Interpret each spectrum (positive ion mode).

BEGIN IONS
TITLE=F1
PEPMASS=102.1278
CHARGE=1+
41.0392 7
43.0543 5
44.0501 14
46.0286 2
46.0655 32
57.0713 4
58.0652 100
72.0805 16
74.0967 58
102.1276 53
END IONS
Likely Triethylamine, CCN(CC)CC (C6H15N, [M+H]+). Class: Organonitrogen compounds. Estimated probability 0.80.
Structure candidates for C6H15N [M+H]+, most likely first: Triethylamine, CCN(CC)CC, p=0.80 | not listed, p=0.20
Assigned peaks: 41.0392 C3H5+ (loss of C3H11N) | 43.0543 C3H7+ (loss of C3H9N) | 44.0501 C2H6N+ (loss of C4H10) | 46.0655 C2H8N+ (loss of C4H8) | 58.0652 C3H8N+ (loss of C3H8) | 72.0805 C4H10N+ (loss of C2H6) | 74.0967 C4H12N+ (loss of C2H4) | 102.1276 C6H16N+ precursor

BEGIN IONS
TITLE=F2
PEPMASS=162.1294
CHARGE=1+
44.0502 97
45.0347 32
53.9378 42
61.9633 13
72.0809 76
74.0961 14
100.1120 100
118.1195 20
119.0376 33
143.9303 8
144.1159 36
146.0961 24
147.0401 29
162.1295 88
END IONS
Fragments with one fitting formula: 100.1120 C6H14N+, 74.0961 C4H12N+, 72.0809 C4H10N+. No formula scored well. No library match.

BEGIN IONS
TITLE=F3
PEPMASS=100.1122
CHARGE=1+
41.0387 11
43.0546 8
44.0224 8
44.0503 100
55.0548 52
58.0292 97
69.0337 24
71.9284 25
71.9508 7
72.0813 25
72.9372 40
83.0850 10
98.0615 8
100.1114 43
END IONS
Tentative composition C6H14N+. The call may need more than this one scan. Estimated probability 0.84.
Structure candidates for C6H13N [M+H]+, most likely first: CC1CCCCN1, p=0.09 | Cyclohexylamine, NC1CCCCC1, p=0.05 | not listed, p=0.86
Assigned peaks: 41.0387 C3H5+ (loss of C3H9N) | 43.0546 C3H7+ (loss of C3H7N) | 44.0503 C2H6N+ (loss of C4H8) | 55.0548 C4H7+ (loss of C2H7N) | 72.0813 C4H10N+ (loss of C2H4) | 83.0850 C6H11+ (loss of NH3) | 100.1114 C6H14N+ precursor

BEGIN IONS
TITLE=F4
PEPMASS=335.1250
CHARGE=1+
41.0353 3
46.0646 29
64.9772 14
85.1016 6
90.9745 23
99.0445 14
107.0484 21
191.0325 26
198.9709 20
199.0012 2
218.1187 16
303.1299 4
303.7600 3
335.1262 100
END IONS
Fragments with one fitting formula: 99.0445 C5H7O2+, 85.1016 C6H13+, 46.0646 C2H8N+. No formula scored well. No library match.

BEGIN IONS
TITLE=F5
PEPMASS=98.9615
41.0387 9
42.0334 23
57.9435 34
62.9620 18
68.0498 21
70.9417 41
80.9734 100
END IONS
Reads as inorganic or metal-containing ion. Estimated probability 0.80.

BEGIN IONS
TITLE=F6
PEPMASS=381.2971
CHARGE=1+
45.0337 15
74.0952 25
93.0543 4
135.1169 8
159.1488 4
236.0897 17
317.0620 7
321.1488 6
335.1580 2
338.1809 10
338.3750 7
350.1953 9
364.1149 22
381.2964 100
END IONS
Fragments with one fitting formula: 159.1488 C8H19N2O+, 135.1169 C10H15+, 93.0543 C3H9O3+, 45.0337 C2H5O+. No formula scored well. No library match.

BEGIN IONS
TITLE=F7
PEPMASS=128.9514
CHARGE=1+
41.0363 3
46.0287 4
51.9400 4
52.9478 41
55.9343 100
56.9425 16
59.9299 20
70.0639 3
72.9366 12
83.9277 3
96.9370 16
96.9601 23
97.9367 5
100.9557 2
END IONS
Reads as inorganic or metal-containing ion. Estimated probability 0.80.

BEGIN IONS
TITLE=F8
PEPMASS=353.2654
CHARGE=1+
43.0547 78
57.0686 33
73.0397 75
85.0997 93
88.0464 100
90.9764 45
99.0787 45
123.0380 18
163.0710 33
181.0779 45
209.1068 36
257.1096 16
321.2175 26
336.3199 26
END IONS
Fragments with one fitting formula: 73.0397 C2H5N2O+, 43.0547 C3H7+. No formula scored well. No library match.

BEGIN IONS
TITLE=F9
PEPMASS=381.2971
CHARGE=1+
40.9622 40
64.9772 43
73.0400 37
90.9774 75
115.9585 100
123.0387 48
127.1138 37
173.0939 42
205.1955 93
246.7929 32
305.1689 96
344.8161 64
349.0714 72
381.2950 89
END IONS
Fragments with one fitting formula: 73.0400 C2H5N2O+. No formula scored well. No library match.

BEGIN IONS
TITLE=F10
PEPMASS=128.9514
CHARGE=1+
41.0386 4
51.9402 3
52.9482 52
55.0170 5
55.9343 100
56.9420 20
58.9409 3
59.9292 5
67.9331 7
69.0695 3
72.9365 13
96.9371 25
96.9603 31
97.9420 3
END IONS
Reads as inorganic or metal-containing ion. Estimated probability 0.80.

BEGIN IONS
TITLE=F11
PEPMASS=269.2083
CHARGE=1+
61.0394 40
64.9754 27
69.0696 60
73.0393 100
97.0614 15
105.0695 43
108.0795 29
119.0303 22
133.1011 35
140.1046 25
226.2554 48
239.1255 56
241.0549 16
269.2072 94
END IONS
Fragments with one fitting formula: 69.0696 C5H9+. No formula scored well. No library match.

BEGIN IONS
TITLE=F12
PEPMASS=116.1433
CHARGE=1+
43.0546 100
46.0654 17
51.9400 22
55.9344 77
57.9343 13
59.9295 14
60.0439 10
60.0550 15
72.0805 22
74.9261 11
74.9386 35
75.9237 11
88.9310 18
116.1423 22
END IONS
C7H18N+; most likely C7H17N as [M+H]+. No structure assigned. Much of the strong signal is not assigned to this ion.

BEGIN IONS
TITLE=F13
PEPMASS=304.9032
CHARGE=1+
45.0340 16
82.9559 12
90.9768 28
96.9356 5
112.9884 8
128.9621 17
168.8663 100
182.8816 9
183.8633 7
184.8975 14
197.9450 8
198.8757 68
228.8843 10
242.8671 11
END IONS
Reads as inorganic or metal-containing ion. Estimated probability 0.80.

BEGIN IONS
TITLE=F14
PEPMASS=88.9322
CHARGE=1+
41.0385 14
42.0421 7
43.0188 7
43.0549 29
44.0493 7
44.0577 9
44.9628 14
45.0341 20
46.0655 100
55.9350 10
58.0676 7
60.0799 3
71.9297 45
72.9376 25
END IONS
Probably not a sample metabolite as such: iron adduct ion, FeHO2+. Estimated probability 0.97.

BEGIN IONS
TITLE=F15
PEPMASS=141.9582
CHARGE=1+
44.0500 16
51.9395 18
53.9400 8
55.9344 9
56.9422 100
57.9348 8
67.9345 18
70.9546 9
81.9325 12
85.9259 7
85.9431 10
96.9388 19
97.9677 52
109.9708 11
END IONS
Reads as inorganic or metal-containing ion. Estimated probability 0.80.

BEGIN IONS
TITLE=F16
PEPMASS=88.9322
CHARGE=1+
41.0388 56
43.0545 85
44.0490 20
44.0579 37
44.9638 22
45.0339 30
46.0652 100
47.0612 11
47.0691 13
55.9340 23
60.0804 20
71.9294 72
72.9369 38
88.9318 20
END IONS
Probably not a sample metabolite as such: iron adduct ion, FeHO2+. Estimated probability 0.97.

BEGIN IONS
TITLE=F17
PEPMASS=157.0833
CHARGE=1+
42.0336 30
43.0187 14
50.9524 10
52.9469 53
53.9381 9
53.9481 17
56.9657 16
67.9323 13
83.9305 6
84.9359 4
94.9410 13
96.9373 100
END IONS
Reads as inorganic or metal-containing ion. Estimated probability 0.80.

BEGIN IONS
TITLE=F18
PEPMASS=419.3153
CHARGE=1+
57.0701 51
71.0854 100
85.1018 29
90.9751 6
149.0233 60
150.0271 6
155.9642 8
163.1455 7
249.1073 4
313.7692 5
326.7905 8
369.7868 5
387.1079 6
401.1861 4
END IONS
Tentative composition C26H43O4+. The call may need more than this one scan. Estimated probability 0.77.
Assigned peaks: 57.0701 C4H9+ | 71.0854 C5H11+ | 85.1018 C6H13+ | 149.0233 C8H5O3+

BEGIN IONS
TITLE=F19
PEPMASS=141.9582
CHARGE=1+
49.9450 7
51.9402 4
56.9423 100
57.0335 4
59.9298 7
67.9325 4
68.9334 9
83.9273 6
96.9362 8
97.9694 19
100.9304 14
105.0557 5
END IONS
Reads as inorganic or metal-containing ion. Estimated probability 0.80.

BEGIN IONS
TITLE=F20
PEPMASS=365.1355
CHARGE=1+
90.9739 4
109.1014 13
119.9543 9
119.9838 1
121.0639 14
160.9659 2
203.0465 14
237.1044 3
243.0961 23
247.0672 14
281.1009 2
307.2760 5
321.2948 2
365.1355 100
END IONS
Tentative composition C20H22NaO5+.

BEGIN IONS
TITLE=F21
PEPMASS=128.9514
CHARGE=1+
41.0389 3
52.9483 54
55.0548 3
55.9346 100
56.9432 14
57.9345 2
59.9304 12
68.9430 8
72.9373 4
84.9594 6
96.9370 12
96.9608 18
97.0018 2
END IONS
Reads as inorganic or metal-containing ion. Estimated probability 0.80.

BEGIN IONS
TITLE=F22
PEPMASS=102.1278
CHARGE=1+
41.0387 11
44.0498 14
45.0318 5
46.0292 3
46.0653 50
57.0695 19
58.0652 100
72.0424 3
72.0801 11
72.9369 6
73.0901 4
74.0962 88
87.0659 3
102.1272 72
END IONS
Likely Triethylamine, CCN(CC)CC (C6H15N, [M+H]+). Class: Organonitrogen compounds. Estimated probability 0.80.
Structure candidates for C6H15N [M+H]+, most likely first: Triethylamine, CCN(CC)CC, p=0.80 | not listed, p=0.20
Assigned peaks: 41.0387 C3H5+ (loss of C3H11N) | 44.0498 C2H6N+ (loss of C4H10) | 46.0653 C2H8N+ (loss of C4H8) | 57.0695 C4H9+ (loss of C2H7N) | 58.0652 C3H8N+ (loss of C3H8) | 72.0801 C4H10N+ (loss of C2H6) | 74.0962 C4H12N+ (loss of C2H4) | 102.1272 C6H16N+ precursor

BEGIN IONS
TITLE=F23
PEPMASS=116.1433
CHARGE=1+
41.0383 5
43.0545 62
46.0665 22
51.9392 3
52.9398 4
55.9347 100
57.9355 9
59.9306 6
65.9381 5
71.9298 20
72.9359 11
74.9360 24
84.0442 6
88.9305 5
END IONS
The ion is C7H18N+. Much of the strong signal is not assigned to this ion.

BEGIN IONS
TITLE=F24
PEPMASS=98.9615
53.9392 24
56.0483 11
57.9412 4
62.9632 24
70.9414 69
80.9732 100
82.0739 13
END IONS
Reads as inorganic or metal-containing ion. Estimated probability 0.80.

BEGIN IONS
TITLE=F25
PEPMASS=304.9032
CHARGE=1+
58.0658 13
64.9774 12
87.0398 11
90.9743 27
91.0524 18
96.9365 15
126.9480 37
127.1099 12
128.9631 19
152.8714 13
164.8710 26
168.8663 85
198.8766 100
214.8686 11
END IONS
Reads as inorganic or metal-containing ion. Estimated probability 0.80.

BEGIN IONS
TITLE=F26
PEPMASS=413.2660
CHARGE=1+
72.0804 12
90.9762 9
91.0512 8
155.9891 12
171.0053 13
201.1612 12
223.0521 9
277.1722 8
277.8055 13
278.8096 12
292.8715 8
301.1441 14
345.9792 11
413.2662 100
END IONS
Tentative composition C24H38NaO4+.

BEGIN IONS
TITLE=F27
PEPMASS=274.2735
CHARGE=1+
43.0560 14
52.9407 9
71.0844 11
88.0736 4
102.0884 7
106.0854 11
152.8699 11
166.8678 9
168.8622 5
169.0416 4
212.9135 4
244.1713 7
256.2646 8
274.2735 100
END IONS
The ion is C16H36NO2+.

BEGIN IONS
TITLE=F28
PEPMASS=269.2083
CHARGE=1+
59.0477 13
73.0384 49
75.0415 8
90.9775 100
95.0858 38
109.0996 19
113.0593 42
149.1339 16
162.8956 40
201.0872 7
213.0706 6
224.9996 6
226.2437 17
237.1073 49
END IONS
No formula scored well. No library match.

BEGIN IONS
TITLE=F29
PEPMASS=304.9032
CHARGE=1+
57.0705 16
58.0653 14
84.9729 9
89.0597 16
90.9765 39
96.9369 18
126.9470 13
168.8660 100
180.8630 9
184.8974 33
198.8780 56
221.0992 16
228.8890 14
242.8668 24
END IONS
Reads as inorganic or metal-containing ion. Estimated probability 0.80.

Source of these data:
Organism or sample type: Homo sapiens
MS platform: 6545 Q-TOF LC/MS
Data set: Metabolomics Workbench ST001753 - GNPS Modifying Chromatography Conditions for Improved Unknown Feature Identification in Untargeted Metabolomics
